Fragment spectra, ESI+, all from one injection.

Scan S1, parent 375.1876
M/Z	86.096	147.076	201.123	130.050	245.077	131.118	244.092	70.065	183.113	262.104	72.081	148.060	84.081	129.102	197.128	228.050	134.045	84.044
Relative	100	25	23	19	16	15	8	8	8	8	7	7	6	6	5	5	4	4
[M+H]+ of C15H26N4O7; a weak lead is Leu-Asp-Gln, CC(C)CC(N)C(=O)NC(CC(=O)O)C(=O)NC(CCC(N)=O)C(=O)O or something close to it. (p = 0.52). Retention time: 2.1 min.
Annotated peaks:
- 70.065: C4H8N+
- 72.081: C4H10N+
- 84.044: C4H6NO+
- 84.081: C5H10N+
- 86.096: C5H12N+
- 129.102: C6H13N2O+
- 130.050: C5H8NO3+
- 131.118: C6H15N2O+
- 134.045: C4H8NO4+
- 147.076: C5H11N2O3+
- 148.060: C5H10NO4+
- 183.113: C9H15N2O2+
- 197.128: C10H17N2O2+
- 201.123: C9H17N2O3+
- 228.050: C9H10NO6+
- 244.092: C9H14N3O5+
- 245.077: C9H13N2O6+
- 262.104: C9H16N3O6+
Candidates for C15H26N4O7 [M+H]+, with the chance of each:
- Leu-Asp-Gln, CC(C)CC(N)C(=O)NC(CC(=O)O)C(=O)NC(CCC(N)=O)C(=O)O, p=0.16
- none of these, p=0.84

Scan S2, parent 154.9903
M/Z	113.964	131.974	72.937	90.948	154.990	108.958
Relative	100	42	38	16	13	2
Likely inorganic or metal-containing ion. (p = 0.80). Retention time: 2.1 min.

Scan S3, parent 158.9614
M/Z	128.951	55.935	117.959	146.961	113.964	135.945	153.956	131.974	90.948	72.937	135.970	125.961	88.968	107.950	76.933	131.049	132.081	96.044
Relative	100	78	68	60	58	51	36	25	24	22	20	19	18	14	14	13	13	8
Likely inorganic or metal-containing ion. (p = 0.80). Retention time: 2.1 min.

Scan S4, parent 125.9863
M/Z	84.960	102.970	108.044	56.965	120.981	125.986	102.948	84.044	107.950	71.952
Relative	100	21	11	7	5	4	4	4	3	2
Reads as calcium adduct ion (CaC3H4NO2+). (p = 0.65). Retention time: 2.1 min.

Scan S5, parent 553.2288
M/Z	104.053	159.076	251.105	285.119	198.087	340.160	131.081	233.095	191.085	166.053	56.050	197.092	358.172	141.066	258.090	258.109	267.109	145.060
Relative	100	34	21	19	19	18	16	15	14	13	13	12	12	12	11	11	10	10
Ion C20H37N6O10S+, likely [M+H]+ of C20H36N6O10S; structure open. (p = 0.78). Retention time: 2.2 min.
Annotated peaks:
- 56.050: C3H6N+
- 104.053: C4H10NS+
- 131.081: C5H11N2O2+
- 141.066: C6H9N2O2+
- 145.060: C5H9N2O3+
- 159.076: C6H11N2O3+
- 166.053: C5H12NO3S+
- 197.092: C9H13N2O3+
- 198.087: C8H12N3O3+
- 258.109: C10H16N3O5+
- 267.109: C11H15N4O4+
- 285.119: C11H17N4O5+
- 358.172: C14H24N5O6+

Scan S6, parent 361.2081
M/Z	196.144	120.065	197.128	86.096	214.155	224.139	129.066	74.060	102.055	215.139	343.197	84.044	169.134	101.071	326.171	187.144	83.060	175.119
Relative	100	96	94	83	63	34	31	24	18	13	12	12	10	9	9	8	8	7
Ion C15H29N4O6+, likely [M+H]+ of C15H28N4O6; structure open. (p = 1.00). Retention time: 2.2 min.
Annotated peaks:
- 74.060: C3H8NO+
- 83.060: C4H7N2+
- 84.044: C4H6NO+
- 86.096: C5H12N+
- 101.071: C4H9N2O+
- 102.055: C4H8NO2+
- 120.065: C4H10NO3+
- 129.066: C5H9N2O2+
- 169.134: C9H17N2O+
- 175.119: C6H15N4O2+
- 187.144: C9H19N2O2+
- 196.144: C10H18N3O+
- 197.128: C10H17N2O2+
- 214.155: C10H20N3O2+
- 215.139: C10H19N2O3+
- 224.139: C11H18N3O2+
- 326.171: C15H24N3O5+ (H2O + NH3 lost)
- 343.197: C15H27N4O5+ (H2O lost)
Candidates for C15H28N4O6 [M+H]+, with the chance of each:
- Gln-Leu-Thr, CC(C)CC(NC(=O)C(N)CCC(N)=O)C(=O)NC(C(=O)O)C(C)O, p=0.11
- Gln-Ile-Thr, CCC(C)C(NC(=O)C(N)CCC(N)=O)C(=O)NC(C(=O)O)C(C)O, p=0.08
- none of these, p=0.81

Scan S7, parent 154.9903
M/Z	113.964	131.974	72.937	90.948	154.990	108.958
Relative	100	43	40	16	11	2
Likely inorganic or metal-containing ion. (p = 0.80). Retention time: 2.2 min.

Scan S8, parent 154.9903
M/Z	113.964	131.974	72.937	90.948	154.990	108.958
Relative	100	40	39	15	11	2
Likely inorganic or metal-containing ion. (p = 0.80). Retention time: 2.3 min.

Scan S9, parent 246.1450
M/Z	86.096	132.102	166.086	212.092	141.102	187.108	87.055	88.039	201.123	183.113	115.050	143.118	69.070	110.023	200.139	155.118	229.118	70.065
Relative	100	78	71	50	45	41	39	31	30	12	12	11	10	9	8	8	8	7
Ion C10H20N3O4+, likely [M+H]+ of C10H19N3O4; structure open. (p = 1.00). Retention time: 2.4 min.
Annotated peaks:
- 69.070: C5H9+
- 70.065: C4H8N+
- 86.096: C5H12N+
- 87.055: C3H7N2O+
- 88.039: C3H6NO2+
- 110.023: C5H4NO2+
- 115.050: C4H7N2O2+
- 132.102: C6H14NO2+
- 141.102: C7H13N2O+
- 143.118: C7H15N2O+
- 155.118: C8H15N2O+ (C2H5NO3 lost)
- 166.086: C9H12NO2+ (CH8N2O2 lost)
- 183.113: C9H15N2O2+ (CH5NO2 lost)
- 187.108: C8H15N2O3+ (C2H5NO lost)
- 200.139: C9H18N3O2+ (CH2O2 lost)
- 201.123: C9H17N2O3+ (CH3NO lost)
- 229.118: C10H17N2O4+ (NH3 lost)
Candidates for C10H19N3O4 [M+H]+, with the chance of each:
- Asn-Leu, CC(C)CC(NC(=O)C(N)CC(N)=O)C(=O)O, p=0.12
- Asparaginyl-Isoleucine, CCC(C)C(NC(=O)C(N)CC(N)=O)C(=O)O, p=0.04
- none of these, p=0.84

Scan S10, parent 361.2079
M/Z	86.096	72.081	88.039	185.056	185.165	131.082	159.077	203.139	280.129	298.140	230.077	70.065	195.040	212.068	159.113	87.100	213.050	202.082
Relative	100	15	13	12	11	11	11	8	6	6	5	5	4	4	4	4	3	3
Ion C15H29N4O6+, likely [M+H]+ of C15H28N4O6; structure open. (p = 0.78). Retention time: 2.4 min.
Annotated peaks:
- 70.065: C4H8N+
- 72.081: C4H10N+
- 86.096: C5H12N+
- 88.039: C3H6NO2+
- 131.082: C5H11N2O2+
- 159.077: C6H11N2O3+
- 185.056: C7H9N2O4+
- 185.165: C10H21N2O+
- 203.139: C9H19N2O3+
- 230.077: C8H12N3O5+
- 280.129: C13H18N3O4+ (C2H11NO2 lost)
- 298.140: C13H20N3O5+ (C2H9NO lost)

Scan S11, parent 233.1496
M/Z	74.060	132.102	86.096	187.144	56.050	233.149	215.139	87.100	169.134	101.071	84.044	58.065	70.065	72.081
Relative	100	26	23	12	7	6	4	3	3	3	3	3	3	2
Ion C10H21N2O4+, likely [M+H]+ of C10H20N2O4; structure open. (p = 0.99). Retention time: 2.4 min.
Annotated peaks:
- 56.050: C3H6N+
- 74.060: C3H8NO+
- 86.096: C5H12N+
- 132.102: C6H14NO2+
- 187.144: C9H19N2O2+ (CH2O2 lost)
- 233.149: C10H21N2O4+ (precursor)
Candidates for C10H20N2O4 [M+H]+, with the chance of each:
- Threonylleucine, CC(C)CC(NC(=O)C(N)C(C)O)C(=O)O, p=0.30
- Thr-Ile, CCC(C)C(NC(=O)C(N)C(C)O)C(=O)O, p=0.10
- none of these, p=0.60

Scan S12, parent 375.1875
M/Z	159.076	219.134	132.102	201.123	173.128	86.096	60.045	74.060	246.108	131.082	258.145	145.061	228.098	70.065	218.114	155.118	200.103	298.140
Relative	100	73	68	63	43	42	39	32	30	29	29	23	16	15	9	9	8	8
Ion C15H27N4O7+, likely [M+H]+ of C15H26N4O7; structure open. (p = 0.78). Retention time: 2.4 min.
Annotated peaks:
- 60.045: C2H6NO+
- 70.065: C4H8N+
- 74.060: C3H8NO+
- 86.096: C5H12N+
- 131.082: C5H11N2O2+
- 132.102: C6H14NO2+
- 145.061: C5H9N2O3+
- 155.118: C8H15N2O+
- 159.076: C6H11N2O3+
- 173.128: C8H17N2O2+
- 200.103: C8H14N3O3+
- 201.123: C9H17N2O3+
- 218.114: C8H16N3O4+
- 219.134: C9H19N2O4+
- 228.098: C9H14N3O4+
- 246.108: C9H16N3O5+
- 258.145: C11H20N3O4+
- 298.140: C13H20N3O5+ (C2H7NO2 lost)
Candidates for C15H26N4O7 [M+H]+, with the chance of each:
- CC(C)CC(NC(=O)C(CO)NC(=O)C(C)NC(=O)CNC=O)C(=O)O (in silico), p=0.06
- CC(=O)NC(CO)C(=O)NC(CC(C)C)C(=O)NC(CC(N)=O)C(=O)O, p=0.04
- CCC(C)C(NC(=O)C(CO)NC(=O)C(CCC(N)=O)NC=O)C(=O)O (in silico), p=0.03
- none of these, p=0.87

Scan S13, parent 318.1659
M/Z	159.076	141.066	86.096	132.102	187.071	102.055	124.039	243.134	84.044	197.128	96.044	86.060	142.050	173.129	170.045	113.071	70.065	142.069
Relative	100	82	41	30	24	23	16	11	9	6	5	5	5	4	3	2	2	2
[M+H]+ of C13H23N3O6; a weak lead is Gly-Glu-Leu, CC(C)CC(NC(=O)C(CCC(=O)O)NC(=O)CN)C(=O)O or something close to it. Class: Carboxylic acids and derivatives. (p = 0.51). Retention time: 2.5 min.
Annotated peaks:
- 84.044: C4H6NO+
- 86.060: C4H8NO+
- 86.096: C5H12N+
- 96.044: C5H6NO+
- 102.055: C4H8NO2+
- 124.039: C6H6NO2+
- 132.102: C6H14NO2+
- 141.066: C6H9N2O2+
- 142.050: C6H8NO3+
- 159.076: C6H11N2O3+
- 173.129: C8H17N2O2+
- 187.071: C7H11N2O4+
- 197.128: C10H17N2O2+
- 243.134: C11H19N2O4+ (C2H5NO2 lost)
Candidates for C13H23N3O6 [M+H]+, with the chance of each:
- Gly-Glu-Leu, CC(C)CC(NC(=O)C(CCC(=O)O)NC(=O)CN)C(=O)O, p=0.33
- Gly-Glu-Ile, CCC(C)C(NC(=O)C(CCC(=O)O)NC(=O)CN)C(=O)O, p=0.09
- none of these, p=0.58

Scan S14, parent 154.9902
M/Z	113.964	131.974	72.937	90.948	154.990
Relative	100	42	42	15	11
Likely inorganic or metal-containing ion. (p = 0.80). Retention time: 2.5 min.

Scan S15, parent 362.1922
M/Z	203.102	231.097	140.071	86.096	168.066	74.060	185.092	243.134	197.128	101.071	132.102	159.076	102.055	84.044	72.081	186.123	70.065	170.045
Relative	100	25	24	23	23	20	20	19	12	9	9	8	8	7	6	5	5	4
[M+H]+ of C15H27N3O7; a weak lead is Thr-Glu-Ile, CCC(C)C(NC(=O)C(CCC(=O)O)NC(=O)C(N)C(C)O)C(=O)O or something close to it. (p = 0.51). Retention time: 2.6 min.
Annotated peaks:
- 70.065: C4H8N+
- 72.081: C4H10N+
- 74.060: C3H8NO+
- 84.044: C4H6NO+
- 86.096: C5H12N+
- 101.071: C4H9N2O+
- 102.055: C4H8NO2+
- 132.102: C6H14NO2+
- 140.071: C7H10NO2+
- 159.076: C6H11N2O3+
- 168.066: C8H10NO3+
- 185.092: C8H13N2O3+
- 186.123: C8H16N3O2+
- 197.128: C10H17N2O2+
- 203.102: C8H15N2O4+
- 231.097: C9H15N2O5+
- 243.134: C11H19N2O4+
Candidates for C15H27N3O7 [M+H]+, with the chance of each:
- Thr-Glu-Leu, CC(C)CC(NC(=O)C(CCC(=O)O)NC(=O)C(N)C(C)O)C(=O)O, p=0.25
- Thr-Glu-Ile, CCC(C)C(NC(=O)C(CCC(=O)O)NC(=O)C(N)C(C)O)C(=O)O, p=0.09
- none of these, p=0.66

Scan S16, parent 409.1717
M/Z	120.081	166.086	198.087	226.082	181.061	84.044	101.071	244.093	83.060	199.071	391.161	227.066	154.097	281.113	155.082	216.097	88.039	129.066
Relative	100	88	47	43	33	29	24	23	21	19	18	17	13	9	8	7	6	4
[M+H]+ of C18H24N4O7; a weak lead is Gln-Asp-Phe, NC(=O)CCC(N)C(=O)NC(CC(=O)O)C(=O)NC(Cc1ccccc1)C(=O)O or something close to it. (p = 0.65). Retention time: 2.6 min.
Annotated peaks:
- 83.060: C4H7N2+
- 84.044: C4H6NO+
- 88.039: C3H6NO2+
- 101.071: C4H9N2O+
- 120.081: C8H10N+
- 129.066: C5H9N2O2+
- 154.097: C7H12N3O+
- 155.082: C7H11N2O2+
- 166.086: C9H12NO2+
- 181.061: C8H9N2O3+
- 198.087: C8H12N3O3+
- 199.071: C8H11N2O4+
- 216.097: C8H14N3O4+
- 226.082: C9H12N3O4+
- 227.066: C9H11N2O5+
- 244.093: C9H14N3O5+
- 281.113: C13H17N2O5+
- 391.161: C18H23N4O6+ (H2O lost)
Candidates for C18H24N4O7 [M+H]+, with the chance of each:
- Gln-Asp-Phe, NC(=O)CCC(N)C(=O)NC(CC(=O)O)C(=O)NC(Cc1ccccc1)C(=O)O, p=0.65
- none of these, p=0.35

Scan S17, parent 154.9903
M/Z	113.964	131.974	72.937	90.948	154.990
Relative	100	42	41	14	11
Likely inorganic or metal-containing ion. (p = 0.80). Retention time: 2.7 min.

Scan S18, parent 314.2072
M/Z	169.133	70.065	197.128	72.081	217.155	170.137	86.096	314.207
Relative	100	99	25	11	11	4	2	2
Likely Pro-Val-Val, CC(C)C(NC(=O)C(NC(=O)C1CCCN1)C(C)C)C(=O)O or a close isomer (C15H27N3O4, [M+H]+). (p = 0.75). Retention time: 2.7 min.
Annotated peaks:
- 70.065: C4H8N+
- 72.081: C4H10N+
- 169.133: C9H17N2O+
- 197.128: C10H17N2O2+
- 217.155: C10H21N2O3+ (C5H7NO lost)
- 314.207: C15H28N3O4+ (precursor)
Candidates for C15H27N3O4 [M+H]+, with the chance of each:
- Pro-Val-Val, CC(C)C(NC(=O)C(NC(=O)C1CCCN1)C(C)C)C(=O)O, p=0.75
- none of these, p=0.25

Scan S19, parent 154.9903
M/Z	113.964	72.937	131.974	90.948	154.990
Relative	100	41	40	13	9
Likely inorganic or metal-containing ion. (p = 0.80). Retention time: 2.8 min.

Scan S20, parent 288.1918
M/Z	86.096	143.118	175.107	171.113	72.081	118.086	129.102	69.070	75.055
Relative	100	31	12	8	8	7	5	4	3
[M+H]+ of C13H25N3O4; a weak lead is Ile-Gly-Val, CCC(C)C(N)C(=O)NCC(=O)NC(C(=O)O)C(C)C or something close to it. (p = 0.57). Retention time: 2.8 min.
Annotated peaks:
- 72.081: C4H10N+
- 86.096: C5H12N+
- 118.086: C5H12NO2+
- 129.102: C6H13N2O+
- 143.118: C7H15N2O+
- 171.113: C8H15N2O2+
- 175.107: C7H15N2O3+
Candidates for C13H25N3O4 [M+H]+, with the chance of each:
- Ile-Gly-Val, CCC(C)C(N)C(=O)NCC(=O)NC(C(=O)O)C(C)C, p=0.57
- Leu-Gly-Val, CC(C)CC(N)C(=O)NCC(=O)NC(C(=O)O)C(C)C, p=0.06
- none of these, p=0.37

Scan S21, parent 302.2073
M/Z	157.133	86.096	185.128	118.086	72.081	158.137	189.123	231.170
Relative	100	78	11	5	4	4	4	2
[M+H]+ of C14H27N3O4; a weak lead is Ala-Ile-Val, CCC(C)C(NC(=O)C(C)N)C(=O)NC(C(=O)O)C(C)C or something close to it. (p = 0.59). Retention time: 2.9 min.
Annotated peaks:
- 72.081: C4H10N+
- 86.096: C5H12N+
- 118.086: C5H12NO2+
- 157.133: C8H17N2O+
- 185.128: C9H17N2O2+
Candidates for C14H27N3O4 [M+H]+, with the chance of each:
- Ala-Ile-Val, CCC(C)C(NC(=O)C(C)N)C(=O)NC(C(=O)O)C(C)C, p=0.59
- Ala-Leu-Val, CC(C)CC(NC(=O)C(C)N)C(=O)NC(C(=O)O)C(C)C, p=0.06
- none of these, p=0.35

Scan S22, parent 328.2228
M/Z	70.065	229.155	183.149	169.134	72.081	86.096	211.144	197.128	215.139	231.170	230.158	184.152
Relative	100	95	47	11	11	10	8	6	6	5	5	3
[M+H]+ of C16H29N3O4; a weak lead is Diprotin B, CC(C)CC(NC(=O)C1CCCN1C(=O)C(N)C(C)C)C(=O)O or something close to it. Class: Carboxylic acids and derivatives. (p = 0.52). Retention time: 3.0 min.
Annotated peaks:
- 70.065: C4H8N+
- 72.081: C4H10N+
- 86.096: C5H12N+
- 169.134: C9H17N2O+
- 183.149: C10H19N2O+
- 197.128: C10H17N2O2+
- 211.144: C11H19N2O2+
- 215.139: C10H19N2O3+
- 229.155: C11H21N2O3+ (C5H9NO lost)
- 231.170: C11H23N2O3+ (C5H7NO lost)
Candidates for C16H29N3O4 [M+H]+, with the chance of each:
- Diprotin B, CC(C)CC(NC(=O)C1CCCN1C(=O)C(N)C(C)C)C(=O)O, p=0.30
- CCC(C)C(NC(=O)C1CCCN1C(=O)C(N)C(C)C)C(=O)O, p=0.11
- none of these, p=0.59

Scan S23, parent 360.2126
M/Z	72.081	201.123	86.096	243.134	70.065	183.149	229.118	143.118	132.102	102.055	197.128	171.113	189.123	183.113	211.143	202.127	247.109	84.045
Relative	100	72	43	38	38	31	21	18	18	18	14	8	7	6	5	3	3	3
Ion C16H30N3O6+, likely [M+H]+ of C16H29N3O6; structure open. (p = 0.96). Retention time: 3.0 min.
Annotated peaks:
- 70.065: C4H8N+
- 72.081: C4H10N+
- 86.096: C5H12N+
- 102.055: C4H8NO2+
- 132.102: C6H14NO2+
- 143.118: C7H15N2O+
- 171.113: C8H15N2O2+
- 183.113: C9H15N2O2+
- 183.149: C10H19N2O+
- 189.123: C8H17N2O3+
- 197.128: C10H17N2O2+
- 201.123: C9H17N2O3+
- 211.143: C11H19N2O2+
- 229.118: C10H17N2O4+
- 243.134: C11H19N2O4+
Candidates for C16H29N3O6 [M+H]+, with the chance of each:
- Val-Glu-Ile, CCC(C)C(NC(=O)C(CCC(=O)O)NC(=O)C(N)C(C)C)C(=O)O, p=0.07
- Glu-Val-Ile, CCC(C)C(NC(=O)C(NC(=O)C(N)CCC(=O)O)C(C)C)C(=O)O, p=0.03
- none of these, p=0.90

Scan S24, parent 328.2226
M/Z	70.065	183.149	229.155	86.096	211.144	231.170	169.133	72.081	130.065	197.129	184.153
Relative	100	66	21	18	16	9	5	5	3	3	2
[M+H]+ of C16H29N3O4; a weak lead is Diprotin B, CC(C)CC(NC(=O)C1CCCN1C(=O)C(N)C(C)C)C(=O)O or something close to it. Class: Carboxylic acids and derivatives. (p = 0.52). Retention time: 3.1 min.
Annotated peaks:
- 70.065: C4H8N+
- 72.081: C4H10N+
- 86.096: C5H12N+
- 169.133: C9H17N2O+
- 183.149: C10H19N2O+
- 211.144: C11H19N2O2+
- 229.155: C11H21N2O3+ (C5H9NO lost)
- 231.170: C11H23N2O3+ (C5H7NO lost)
Candidates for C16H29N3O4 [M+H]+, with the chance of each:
- Diprotin B, CC(C)CC(NC(=O)C1CCCN1C(=O)C(N)C(C)C)C(=O)O, p=0.30
- CCC(C)C(NC(=O)C1CCCN1C(=O)C(N)C(C)C)C(=O)O, p=0.11
- none of these, p=0.59

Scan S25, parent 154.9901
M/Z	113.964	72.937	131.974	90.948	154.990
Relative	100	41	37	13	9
Likely inorganic or metal-containing ion. (p = 0.80). Retention time: 3.1 min.

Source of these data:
Study organism: Mammalia
Mass spectrometer: Q Exactive
This injection: material: in vitro digested food; extract: 50% methanol; method: LC-MS/MS, Q Exactive, DDA
Project: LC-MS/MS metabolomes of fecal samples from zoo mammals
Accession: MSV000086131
